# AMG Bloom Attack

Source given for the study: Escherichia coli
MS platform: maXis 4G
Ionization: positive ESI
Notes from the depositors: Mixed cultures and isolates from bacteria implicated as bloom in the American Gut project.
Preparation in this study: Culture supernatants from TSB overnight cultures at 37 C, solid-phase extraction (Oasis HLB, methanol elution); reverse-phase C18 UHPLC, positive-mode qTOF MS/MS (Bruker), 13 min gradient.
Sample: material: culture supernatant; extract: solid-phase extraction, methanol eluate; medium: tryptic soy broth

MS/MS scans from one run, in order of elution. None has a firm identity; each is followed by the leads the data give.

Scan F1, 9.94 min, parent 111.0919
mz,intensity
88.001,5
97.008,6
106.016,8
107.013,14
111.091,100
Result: Best ion formula, uncertain: C6H11N2+.

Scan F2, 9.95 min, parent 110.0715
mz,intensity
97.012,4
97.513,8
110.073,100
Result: Composition C5H8N3+; not identified further. This scan alone may not settle the call.

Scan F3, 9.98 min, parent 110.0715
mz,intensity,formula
83.060,6,C4H7N2+ (HCN lost)
106.015,5,
110.071,100,precursor
Result: Ion C5H8N3+, likely [M+H]+ of C5H7N3; structure open. This scan alone may not settle the call.
Chance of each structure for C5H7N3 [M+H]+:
0.25 3,4-diaminopyridine, N=c1cc[nH]cc1N
0.14 2,3-Diaminopyridine, Nc1cccnc1N
0.61 something else

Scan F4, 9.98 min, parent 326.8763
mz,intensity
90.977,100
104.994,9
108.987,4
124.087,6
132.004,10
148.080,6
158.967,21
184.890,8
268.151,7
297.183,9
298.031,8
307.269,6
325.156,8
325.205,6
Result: Reads as salt cluster ion (C2H6O6Cl2Na4K+). This scan alone may not settle the call.

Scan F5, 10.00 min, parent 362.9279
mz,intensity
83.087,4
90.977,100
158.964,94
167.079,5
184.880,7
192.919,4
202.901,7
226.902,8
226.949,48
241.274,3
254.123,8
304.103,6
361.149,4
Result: Reads as inorganic or metal-containing ion.

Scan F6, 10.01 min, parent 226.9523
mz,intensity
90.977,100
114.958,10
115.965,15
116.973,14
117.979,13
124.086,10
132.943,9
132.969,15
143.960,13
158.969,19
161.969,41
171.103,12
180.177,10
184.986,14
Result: Reads as inorganic or metal-containing ion. This scan alone may not settle the call.

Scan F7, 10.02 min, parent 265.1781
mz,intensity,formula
83.058,8,
107.062,6,C6H7N2+
124.088,18,C6H10N3+
148.088,47,
149.103,7,
165.115,38,
166.096,8,C8H12N3O+ (C4H9N3 lost)
189.096,10,
199.105,6,
206.140,50,C10H16N5+ (C2H5NO lost)
207.125,100,C10H15N4O+ (C2H6N2 lost)
207.160,6,C11H19N4+ (CH2N2O lost)
208.129,20,
265.178,6,precursor
Result: Best ion formula, uncertain: C12H21N6O+. Another ion of the same compound would help confirm this.

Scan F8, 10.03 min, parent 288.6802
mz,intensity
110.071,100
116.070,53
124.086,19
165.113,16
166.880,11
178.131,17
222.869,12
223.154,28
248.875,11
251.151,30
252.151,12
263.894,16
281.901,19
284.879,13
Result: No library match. Formula: undetermined.
